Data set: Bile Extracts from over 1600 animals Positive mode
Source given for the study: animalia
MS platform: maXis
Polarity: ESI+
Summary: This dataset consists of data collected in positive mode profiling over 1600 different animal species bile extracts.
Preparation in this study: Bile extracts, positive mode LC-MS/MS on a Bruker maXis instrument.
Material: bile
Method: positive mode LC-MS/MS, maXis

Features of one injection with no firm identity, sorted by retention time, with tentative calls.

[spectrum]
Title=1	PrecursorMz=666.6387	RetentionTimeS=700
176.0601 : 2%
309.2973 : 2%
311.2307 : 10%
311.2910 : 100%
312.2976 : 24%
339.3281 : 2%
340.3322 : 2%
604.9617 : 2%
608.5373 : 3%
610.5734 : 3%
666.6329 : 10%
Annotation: Ion formula probably C42H84NO4+. Class: Fatty Acyls.
Peak assignments: 311.2910: C20H39O2+; 666.6329: C42H84NO4+ (precursor)

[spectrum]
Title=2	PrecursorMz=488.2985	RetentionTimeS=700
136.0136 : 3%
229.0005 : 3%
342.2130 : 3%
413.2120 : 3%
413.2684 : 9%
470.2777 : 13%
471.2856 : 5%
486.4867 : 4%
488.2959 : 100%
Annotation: The ion is C26H43NNaO6+.

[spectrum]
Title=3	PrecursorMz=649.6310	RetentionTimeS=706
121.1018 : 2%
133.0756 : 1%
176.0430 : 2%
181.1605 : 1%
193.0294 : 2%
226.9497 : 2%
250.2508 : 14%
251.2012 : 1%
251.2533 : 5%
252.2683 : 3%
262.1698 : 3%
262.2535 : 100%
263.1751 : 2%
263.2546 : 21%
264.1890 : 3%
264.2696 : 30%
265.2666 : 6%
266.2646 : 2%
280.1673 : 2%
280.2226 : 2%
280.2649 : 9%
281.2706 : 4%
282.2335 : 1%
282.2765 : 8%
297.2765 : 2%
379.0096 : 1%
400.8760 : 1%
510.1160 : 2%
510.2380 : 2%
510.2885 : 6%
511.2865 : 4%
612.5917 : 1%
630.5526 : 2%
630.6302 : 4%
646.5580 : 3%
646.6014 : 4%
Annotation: Ion formula probably C42H82NO3+. The selected precursor is its M+1 isotope peak.

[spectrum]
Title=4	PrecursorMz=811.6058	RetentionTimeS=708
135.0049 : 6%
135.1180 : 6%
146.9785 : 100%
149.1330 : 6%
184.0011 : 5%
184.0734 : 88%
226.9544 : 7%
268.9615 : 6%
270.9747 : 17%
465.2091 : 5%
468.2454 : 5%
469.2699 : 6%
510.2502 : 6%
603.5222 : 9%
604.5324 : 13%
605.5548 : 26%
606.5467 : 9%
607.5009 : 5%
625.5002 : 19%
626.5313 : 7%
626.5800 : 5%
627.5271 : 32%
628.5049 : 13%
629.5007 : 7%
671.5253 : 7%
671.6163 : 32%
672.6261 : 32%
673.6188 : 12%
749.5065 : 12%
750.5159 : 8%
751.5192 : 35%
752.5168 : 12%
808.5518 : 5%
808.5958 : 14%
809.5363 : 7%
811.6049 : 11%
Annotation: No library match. No formula scored well. Fragments with one fitting formula: 149.1330 C11H17+, 135.1180 C10H15+.

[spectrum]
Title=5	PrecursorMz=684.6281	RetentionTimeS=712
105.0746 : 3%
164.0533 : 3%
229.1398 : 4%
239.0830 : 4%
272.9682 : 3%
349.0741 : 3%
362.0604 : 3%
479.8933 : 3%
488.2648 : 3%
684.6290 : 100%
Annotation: Ion formula probably C45H82NO3+. Another ion of the same compound would help confirm this.

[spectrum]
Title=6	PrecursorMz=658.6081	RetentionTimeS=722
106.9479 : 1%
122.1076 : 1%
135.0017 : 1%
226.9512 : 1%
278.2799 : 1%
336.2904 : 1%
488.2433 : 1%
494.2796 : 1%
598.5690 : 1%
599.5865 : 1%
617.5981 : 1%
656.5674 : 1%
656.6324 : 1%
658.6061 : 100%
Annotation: Ion formula probably C43H80NO3+. A better scan would help confirm this.

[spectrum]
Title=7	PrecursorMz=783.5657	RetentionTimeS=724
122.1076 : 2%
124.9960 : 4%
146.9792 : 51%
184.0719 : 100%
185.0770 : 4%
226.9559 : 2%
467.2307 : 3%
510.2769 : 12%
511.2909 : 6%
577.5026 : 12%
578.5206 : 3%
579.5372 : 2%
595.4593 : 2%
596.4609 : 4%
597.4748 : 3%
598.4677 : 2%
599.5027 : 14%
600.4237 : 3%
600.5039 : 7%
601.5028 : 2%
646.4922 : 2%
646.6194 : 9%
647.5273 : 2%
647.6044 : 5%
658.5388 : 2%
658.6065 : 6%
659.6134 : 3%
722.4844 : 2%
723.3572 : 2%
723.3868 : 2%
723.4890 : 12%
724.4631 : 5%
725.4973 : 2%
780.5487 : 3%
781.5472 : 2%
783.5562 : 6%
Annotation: Ion formula probably C42H82NNaO8P+. The selected precursor is its M+1 isotope peak.

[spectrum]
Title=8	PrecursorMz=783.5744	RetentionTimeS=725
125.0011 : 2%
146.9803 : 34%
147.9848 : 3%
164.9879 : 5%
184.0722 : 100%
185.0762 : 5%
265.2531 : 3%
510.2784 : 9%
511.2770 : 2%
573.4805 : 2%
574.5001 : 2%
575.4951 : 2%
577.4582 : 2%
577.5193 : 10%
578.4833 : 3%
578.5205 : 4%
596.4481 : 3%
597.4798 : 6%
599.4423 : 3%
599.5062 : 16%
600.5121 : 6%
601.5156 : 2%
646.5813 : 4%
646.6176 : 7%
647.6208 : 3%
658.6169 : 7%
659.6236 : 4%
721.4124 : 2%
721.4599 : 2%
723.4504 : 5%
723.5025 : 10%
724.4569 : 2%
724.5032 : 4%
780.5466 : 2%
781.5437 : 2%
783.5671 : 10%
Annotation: Ion formula probably C42H82NNaO8P+. The selected precursor is its M+1 isotope peak.

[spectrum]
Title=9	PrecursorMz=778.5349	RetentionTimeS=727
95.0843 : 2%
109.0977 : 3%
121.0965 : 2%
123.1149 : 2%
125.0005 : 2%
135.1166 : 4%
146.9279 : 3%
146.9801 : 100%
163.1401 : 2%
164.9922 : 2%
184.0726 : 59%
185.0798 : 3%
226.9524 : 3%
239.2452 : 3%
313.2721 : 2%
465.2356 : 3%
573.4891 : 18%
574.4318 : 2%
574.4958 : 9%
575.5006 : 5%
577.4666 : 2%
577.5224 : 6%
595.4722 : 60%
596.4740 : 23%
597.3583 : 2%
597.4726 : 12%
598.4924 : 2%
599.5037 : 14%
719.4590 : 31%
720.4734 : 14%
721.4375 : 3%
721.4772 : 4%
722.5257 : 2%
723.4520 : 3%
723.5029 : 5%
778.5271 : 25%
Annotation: C42H78NNaO8P+; most likely C42H78NO8P as [M+Na]+. No structure assigned. Class: Glycerophospholipids.
Peak assignments: 135.1166: C10H15+; 146.9801: C2H5NaO4P+; 577.5224: C37H69O4+; 719.4590: C39H69NaO8P+ (C3H9N lost); 778.5271: C42H78NNaO8P+ (precursor)

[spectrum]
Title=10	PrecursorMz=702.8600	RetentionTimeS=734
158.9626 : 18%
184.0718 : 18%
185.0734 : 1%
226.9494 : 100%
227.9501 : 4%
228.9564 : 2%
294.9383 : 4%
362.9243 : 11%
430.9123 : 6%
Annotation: Reads as salt cluster ion (C7H14O21P2Na9+).

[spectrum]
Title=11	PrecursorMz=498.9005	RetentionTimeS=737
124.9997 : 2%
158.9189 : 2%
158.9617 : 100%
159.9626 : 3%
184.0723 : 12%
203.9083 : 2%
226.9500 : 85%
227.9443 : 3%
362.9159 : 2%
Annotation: Likely inorganic or metal-containing ion. A better scan would help confirm this.

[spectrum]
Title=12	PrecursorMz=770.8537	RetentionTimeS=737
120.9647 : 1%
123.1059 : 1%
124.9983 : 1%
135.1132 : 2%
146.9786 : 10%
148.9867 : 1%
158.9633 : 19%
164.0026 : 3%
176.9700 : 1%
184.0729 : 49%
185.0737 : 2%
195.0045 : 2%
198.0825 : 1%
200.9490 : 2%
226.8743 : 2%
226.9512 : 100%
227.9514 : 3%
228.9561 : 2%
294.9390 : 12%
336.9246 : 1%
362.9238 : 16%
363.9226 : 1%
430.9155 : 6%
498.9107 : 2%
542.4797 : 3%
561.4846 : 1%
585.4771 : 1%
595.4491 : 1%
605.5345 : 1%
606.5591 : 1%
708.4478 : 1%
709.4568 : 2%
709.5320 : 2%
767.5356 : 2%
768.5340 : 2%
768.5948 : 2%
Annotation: Reads as salt cluster ion (C11H7O18F6Na10+).

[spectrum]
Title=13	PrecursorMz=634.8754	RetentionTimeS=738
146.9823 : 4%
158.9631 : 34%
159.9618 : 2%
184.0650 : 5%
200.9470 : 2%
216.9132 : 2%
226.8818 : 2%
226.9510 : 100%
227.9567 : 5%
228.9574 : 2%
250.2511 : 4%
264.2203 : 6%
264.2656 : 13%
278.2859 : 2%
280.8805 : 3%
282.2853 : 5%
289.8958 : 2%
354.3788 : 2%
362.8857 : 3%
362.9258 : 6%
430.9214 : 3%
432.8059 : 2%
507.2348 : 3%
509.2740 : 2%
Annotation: Likely inorganic or metal-containing ion. A better scan would help confirm this.

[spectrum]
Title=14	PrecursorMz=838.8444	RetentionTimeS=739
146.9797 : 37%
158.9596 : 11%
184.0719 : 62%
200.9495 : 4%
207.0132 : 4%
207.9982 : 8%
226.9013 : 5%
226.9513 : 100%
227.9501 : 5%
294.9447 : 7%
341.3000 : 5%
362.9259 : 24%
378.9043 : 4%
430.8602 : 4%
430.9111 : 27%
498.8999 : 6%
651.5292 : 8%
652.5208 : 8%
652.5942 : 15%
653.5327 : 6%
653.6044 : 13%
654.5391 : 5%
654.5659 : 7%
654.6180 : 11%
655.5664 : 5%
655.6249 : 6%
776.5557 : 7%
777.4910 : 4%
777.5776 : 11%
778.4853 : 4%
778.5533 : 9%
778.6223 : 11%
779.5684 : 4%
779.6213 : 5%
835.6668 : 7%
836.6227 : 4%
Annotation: Reads as salt cluster ion (C12H8O20F6Na11+). A better scan would help confirm this.

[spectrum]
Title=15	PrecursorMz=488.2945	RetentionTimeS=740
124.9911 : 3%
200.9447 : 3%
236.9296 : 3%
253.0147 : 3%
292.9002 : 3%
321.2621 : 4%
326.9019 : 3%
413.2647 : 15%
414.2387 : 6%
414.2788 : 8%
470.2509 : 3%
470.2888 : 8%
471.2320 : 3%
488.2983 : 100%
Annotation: [M+Na]+ of C26H43NO6; a weak lead is glycocholic acid, CC(CCC(=O)NCC(=O)O)C1CCC2C3C(O)CC4CC(O)CCC4(C)C3CC(O)C12C or something close to it.
